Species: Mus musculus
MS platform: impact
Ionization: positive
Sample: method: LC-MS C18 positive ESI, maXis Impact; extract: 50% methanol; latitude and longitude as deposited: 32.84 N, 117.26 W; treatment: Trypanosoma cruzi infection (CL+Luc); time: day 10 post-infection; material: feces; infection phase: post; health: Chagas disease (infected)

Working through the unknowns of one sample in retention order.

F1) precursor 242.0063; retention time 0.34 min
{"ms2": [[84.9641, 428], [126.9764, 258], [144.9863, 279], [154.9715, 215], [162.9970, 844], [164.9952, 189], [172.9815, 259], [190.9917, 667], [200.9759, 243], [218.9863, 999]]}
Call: Reads as inorganic or metal-containing ion.

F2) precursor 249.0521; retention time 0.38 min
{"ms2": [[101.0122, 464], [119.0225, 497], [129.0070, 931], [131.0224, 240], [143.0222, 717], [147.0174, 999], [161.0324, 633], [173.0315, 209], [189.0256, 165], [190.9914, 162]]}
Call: Reads as calcium adduct ion (CaC11H14N2Cl+).

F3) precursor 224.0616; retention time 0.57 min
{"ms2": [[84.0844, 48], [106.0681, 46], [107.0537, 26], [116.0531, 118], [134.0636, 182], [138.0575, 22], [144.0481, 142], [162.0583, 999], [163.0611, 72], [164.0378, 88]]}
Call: Tentative formulas, best first: C7H14NO5S+ 0.16. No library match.

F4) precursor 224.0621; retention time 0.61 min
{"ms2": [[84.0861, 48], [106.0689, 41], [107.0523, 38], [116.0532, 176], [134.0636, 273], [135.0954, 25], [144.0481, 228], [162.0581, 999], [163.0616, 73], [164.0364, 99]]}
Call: Tentative composition C7H14NO5S+. Another ion of the same compound would help confirm this.
Peak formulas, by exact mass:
- 106.0689 C4H12NS+
- 116.0532 C5H10NS+
- 134.0636 C5H12NOS+
- 144.0481 C6H10NOS+
- 162.0581 C6H12NO2S+

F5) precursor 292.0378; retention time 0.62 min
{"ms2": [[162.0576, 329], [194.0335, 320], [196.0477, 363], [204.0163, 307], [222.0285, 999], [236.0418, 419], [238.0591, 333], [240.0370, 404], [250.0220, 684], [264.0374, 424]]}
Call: Reads as metal adduct ion.

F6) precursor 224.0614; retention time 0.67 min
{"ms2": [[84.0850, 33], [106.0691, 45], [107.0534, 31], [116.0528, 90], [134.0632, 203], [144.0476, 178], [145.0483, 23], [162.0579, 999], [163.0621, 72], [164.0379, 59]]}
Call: Tentative composition C7H14NO5S+. Another ion of the same compound would help confirm this.
Peak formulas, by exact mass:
- 106.0691 C4H12NS+
- 116.0528 C5H10NS+
- 134.0632 C5H12NOS+
- 144.0476 C6H10NOS+
- 162.0579 C6H12NO2S+
- 164.0379 C5H10NO3S+

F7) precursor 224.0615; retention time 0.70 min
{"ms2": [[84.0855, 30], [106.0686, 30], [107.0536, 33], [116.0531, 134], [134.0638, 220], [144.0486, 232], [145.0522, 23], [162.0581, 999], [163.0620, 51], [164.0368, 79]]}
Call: Tentative formulas, best first: C7H14NO5S+ 0.19. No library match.

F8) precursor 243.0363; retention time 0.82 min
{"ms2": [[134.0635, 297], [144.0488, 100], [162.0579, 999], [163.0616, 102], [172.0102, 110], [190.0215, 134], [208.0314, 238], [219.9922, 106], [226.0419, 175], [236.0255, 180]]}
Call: Tentative formulas, best first: C10H12ClN2OS+ 0.11. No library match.

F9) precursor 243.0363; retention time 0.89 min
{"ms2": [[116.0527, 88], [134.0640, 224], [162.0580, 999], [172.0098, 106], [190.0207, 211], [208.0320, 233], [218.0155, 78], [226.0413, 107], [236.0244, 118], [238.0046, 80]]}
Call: Tentative formulas, best first: C10H12ClN2OS+ 0.11. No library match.

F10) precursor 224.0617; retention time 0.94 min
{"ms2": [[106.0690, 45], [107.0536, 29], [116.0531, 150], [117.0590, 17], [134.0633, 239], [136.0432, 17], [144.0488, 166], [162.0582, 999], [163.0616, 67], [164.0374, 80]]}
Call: Tentative formulas, best first: C7H14NO5S+ 0.22. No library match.

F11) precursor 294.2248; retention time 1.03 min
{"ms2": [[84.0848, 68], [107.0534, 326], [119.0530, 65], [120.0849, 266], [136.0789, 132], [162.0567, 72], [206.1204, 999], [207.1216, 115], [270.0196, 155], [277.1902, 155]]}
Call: No formula scored well. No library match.

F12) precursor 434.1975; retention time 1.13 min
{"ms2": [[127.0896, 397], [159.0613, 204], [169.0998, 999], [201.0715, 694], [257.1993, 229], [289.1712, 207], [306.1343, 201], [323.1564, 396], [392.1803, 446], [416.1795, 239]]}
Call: No formula scored well. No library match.

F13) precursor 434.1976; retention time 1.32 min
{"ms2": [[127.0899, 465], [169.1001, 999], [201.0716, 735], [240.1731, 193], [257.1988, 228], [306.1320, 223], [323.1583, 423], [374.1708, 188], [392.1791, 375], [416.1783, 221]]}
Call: No formula scored well. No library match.

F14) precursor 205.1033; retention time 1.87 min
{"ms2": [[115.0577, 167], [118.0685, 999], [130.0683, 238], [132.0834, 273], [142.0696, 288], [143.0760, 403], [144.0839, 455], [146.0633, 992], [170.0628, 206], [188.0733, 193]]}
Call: Tentative formulas, best first: C8H17N2O2S+ 0.43. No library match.

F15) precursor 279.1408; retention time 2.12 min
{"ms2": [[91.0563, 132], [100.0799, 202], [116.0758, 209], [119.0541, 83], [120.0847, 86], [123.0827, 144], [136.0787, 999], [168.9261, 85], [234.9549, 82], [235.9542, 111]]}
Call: Tentative composition C19H19O2+. The call may need more than this one scan. Some main peaks are unassigned, so the spectrum may be mixed.

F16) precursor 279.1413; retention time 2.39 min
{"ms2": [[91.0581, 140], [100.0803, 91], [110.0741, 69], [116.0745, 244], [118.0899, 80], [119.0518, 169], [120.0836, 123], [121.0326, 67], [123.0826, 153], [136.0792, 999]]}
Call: Tentative composition C19H19O2+. The call may need more than this one scan. Some main peaks are unassigned, so the spectrum may be mixed.

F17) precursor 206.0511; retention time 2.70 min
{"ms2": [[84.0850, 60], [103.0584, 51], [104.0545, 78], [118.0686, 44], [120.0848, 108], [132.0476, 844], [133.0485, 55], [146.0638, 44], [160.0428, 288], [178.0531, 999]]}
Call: Tentative composition C7H12NO4S+. This scan alone may not settle the call.
Peak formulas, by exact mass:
- 103.0584 C5H11S+
- 104.0545 C4H10NS+
- 118.0686 C5H12NS+
- 132.0476 C5H10NOS+
- 160.0428 C6H10NO2S+
- 178.0531 C6H12NO3S+

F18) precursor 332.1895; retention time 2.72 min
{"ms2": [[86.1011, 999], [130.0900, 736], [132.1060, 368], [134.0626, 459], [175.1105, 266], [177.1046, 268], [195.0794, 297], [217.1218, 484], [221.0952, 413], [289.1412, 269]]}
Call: Tentative composition C19H26NO4+. This scan alone may not settle the call. Some main peaks are unassigned, so the spectrum may be mixed.

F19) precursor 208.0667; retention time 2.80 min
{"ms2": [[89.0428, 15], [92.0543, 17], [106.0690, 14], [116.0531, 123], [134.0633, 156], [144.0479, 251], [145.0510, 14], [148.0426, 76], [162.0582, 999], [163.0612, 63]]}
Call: Tentative composition C7H14NO4S+. Another ion of the same compound would help confirm this.
Peak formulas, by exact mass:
- 116.0531 C5H10NS+
- 134.0633 C5H12NOS+
- 144.0479 C6H10NOS+
- 148.0426 C5H10NO2S+
- 162.0582 C6H12NO2S+

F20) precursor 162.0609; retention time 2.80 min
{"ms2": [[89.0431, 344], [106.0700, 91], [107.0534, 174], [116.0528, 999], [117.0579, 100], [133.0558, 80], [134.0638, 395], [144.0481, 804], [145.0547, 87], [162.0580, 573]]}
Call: Ion C6H12NO2S+, likely [M+H]+ of C6H11NO2S; structure open.
Peak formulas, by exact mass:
- 89.0431 C4H9S+
- 106.0700 C4H12NS+
- 107.0534 C4H11OS+
- 116.0528 C5H10NS+
- 134.0638 C5H12NOS+
- 144.0481 C6H10NOS+
- 162.0580 C6H12NO2S+ (precursor)

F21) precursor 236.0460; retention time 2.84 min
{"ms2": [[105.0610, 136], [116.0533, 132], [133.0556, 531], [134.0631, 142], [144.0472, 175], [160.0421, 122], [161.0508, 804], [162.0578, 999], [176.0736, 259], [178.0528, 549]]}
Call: No formula scored well. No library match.

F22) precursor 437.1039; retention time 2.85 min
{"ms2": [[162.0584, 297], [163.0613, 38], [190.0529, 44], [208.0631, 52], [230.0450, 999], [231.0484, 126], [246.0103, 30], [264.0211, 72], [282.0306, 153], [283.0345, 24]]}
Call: Tentative formulas, best first: C19H21N2O8S+ 0.13. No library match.

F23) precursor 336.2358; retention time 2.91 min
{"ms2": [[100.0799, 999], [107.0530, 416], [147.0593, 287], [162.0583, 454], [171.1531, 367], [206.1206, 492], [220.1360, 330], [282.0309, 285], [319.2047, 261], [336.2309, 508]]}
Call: No formula scored well. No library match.

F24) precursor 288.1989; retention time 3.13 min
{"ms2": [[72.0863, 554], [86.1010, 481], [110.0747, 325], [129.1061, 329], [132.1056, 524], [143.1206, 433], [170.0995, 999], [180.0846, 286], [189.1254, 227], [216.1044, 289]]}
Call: No formula scored well. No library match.

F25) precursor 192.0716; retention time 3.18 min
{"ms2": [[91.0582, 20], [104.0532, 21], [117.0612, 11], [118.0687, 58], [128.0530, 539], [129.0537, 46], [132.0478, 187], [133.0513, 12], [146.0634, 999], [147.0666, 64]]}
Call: Tentative composition C7H14NO3S+. This scan alone may not settle the call.
Structure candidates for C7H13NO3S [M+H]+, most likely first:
- N-acetyl-dl-methionine, CSCCC(NC(C)=O)C(=O)O (0.28)
- other (0.72)
Peak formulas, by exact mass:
- 118.0687 C5H12NS+
- 128.0530 C6H10NS+
- 132.0478 C5H10NOS+
- 146.0634 C6H12NOS+

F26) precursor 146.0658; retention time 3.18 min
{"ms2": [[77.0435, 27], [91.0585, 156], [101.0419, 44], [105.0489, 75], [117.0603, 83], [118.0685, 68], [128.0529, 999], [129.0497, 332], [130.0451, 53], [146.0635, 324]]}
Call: Ion C6H12NOS+, likely [M+H]+ of C6H11NOS; structure open.
Peak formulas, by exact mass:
- 91.0585 C4H11S+
- 101.0419 C5H9S+
- 118.0685 C5H12NS+
- 128.0529 C6H10NS+
- 146.0635 C6H12NOS+ (precursor)

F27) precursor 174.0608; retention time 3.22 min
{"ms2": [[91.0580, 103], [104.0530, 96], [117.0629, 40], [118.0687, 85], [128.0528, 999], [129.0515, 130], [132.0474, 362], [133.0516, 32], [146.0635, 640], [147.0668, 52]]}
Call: Tentative composition C7H12NO2S+.
Structure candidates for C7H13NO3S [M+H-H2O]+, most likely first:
- N-acetyl-dl-methionine, CSCCC(NC(C)=O)C(=O)O (0.21)
- other (0.79)
Peak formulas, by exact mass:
- 91.0580 C4H11S+
- 104.0530 C4H10NS+
- 118.0687 C5H12NS+
- 128.0528 C6H10NS+
- 132.0474 C5H10NOS+
- 146.0635 C6H12NOS+

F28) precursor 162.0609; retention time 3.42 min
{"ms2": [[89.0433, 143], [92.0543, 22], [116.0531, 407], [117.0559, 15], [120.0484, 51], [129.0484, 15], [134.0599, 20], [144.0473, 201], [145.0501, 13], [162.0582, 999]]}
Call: Ion C6H12NO2S+, likely [M+H]+ of C6H11NO2S; structure open.
Peak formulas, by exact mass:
- 89.0433 C4H9S+
- 92.0543 C3H10NS+
- 116.0531 C5H10NS+
- 120.0484 C4H10NOS+
- 144.0473 C6H10NOS+
- 162.0582 C6H12NO2S+ (precursor)

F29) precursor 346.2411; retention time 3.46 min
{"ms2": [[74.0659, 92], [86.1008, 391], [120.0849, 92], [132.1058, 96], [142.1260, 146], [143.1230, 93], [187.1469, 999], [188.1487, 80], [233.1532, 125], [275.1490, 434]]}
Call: Tentative composition C21H32NO3+. This scan alone may not settle the call.

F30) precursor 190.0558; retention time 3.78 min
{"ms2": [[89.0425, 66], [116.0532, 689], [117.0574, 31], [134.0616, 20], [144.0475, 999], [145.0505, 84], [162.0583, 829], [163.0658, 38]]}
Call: Ion C7H12NO3S+, likely [M+H]+ of C7H11NO3S; structure open.
Peak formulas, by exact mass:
- 89.0425 C4H9S+
- 116.0532 C5H10NS+
- 144.0475 C6H10NOS+
- 162.0583 C6H12NO2S+

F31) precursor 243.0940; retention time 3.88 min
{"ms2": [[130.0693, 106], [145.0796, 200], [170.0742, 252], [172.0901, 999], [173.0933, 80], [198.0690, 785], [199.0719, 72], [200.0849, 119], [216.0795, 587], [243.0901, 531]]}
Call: Tentative formulas, best first: C9H15N4O2S+ 0.13. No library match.

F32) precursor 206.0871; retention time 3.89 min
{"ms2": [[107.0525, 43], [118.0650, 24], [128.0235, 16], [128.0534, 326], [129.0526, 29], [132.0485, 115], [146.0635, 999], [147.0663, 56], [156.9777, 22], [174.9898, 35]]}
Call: Tentative formulas, best first: C8H16NO3S+ 0.46. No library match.

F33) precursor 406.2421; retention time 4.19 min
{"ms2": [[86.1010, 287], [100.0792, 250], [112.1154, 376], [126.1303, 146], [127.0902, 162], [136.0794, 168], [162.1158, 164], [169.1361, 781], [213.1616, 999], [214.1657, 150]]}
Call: No formula scored well. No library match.

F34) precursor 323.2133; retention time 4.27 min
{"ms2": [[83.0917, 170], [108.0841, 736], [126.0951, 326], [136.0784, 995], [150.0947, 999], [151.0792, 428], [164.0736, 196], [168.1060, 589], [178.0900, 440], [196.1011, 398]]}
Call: No formula scored well. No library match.
